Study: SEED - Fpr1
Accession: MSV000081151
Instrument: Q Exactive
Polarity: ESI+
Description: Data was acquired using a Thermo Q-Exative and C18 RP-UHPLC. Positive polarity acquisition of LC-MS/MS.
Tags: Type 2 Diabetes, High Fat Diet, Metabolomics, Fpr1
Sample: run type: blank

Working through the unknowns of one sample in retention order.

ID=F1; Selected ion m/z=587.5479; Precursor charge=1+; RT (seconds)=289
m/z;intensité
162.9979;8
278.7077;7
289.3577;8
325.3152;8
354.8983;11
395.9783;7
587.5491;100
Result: Tentative composition C36H72N2NaO2+. This ion alone may not settle the call.

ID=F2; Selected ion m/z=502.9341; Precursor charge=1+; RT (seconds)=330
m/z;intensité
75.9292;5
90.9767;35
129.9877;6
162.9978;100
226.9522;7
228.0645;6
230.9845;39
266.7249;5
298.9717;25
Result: Reads as inorganic or metal-containing ion. Confidence 0.80.

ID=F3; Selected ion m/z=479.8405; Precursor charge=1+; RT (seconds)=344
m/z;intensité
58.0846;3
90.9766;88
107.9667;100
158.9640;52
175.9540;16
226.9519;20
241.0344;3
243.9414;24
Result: Reads as inorganic or metal-containing ion. Confidence 0.80.

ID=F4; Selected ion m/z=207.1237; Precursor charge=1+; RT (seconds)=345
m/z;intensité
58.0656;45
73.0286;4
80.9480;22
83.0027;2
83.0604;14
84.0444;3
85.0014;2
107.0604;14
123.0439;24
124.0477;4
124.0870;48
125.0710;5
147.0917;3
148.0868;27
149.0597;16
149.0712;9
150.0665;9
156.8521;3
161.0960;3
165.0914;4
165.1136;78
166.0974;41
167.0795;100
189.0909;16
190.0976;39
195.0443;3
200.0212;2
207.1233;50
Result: Ion formula C10H15N4O+; adduct and structure open. Confidence 0.98.
Fragment ions: 58.0656 C3H8N+; 83.0604 C4H7N2+; 107.0604 C6H7N2+; 124.0870 C6H10N3+ (loss of C4H5NO); 125.0710 C6H9N2O+ (loss of C4H6N2); 148.0868 C8H10N3+ (loss of C2H5NO); 149.0712 C8H9N2O+ (loss of C2H6N2); 150.0665 C7H8N3O+ (loss of C3H7N); 165.1136 C8H13N4+ (loss of C2H2O); 166.0974 C8H12N3O+ (loss of C2H3N); 190.0976 C10H12N3O+ (loss of NH3); 207.1233 C10H15N4O+ (precursor)

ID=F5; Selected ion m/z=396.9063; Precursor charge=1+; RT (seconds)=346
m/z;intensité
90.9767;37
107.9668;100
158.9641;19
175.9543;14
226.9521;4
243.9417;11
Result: Reads as inorganic or metal-containing ion. Confidence 0.65.

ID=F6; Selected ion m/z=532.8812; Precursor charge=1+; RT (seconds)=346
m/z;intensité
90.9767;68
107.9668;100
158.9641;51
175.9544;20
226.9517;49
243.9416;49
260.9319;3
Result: Reads as inorganic or metal-containing ion. Confidence 0.80.

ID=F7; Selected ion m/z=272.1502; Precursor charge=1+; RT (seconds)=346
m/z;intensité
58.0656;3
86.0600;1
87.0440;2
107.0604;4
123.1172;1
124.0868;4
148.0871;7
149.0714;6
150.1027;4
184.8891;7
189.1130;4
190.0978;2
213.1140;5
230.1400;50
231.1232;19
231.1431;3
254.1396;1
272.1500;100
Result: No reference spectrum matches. Formula: undetermined. Mass differences fit C2H2O to 230.1400.

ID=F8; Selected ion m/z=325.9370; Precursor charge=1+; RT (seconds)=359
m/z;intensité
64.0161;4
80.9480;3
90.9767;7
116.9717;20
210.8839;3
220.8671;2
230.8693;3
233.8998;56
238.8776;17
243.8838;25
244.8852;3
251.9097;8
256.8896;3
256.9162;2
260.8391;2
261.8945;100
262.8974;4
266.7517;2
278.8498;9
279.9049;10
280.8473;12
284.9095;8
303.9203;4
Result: Reads as inorganic or metal-containing ion. Confidence 0.80.
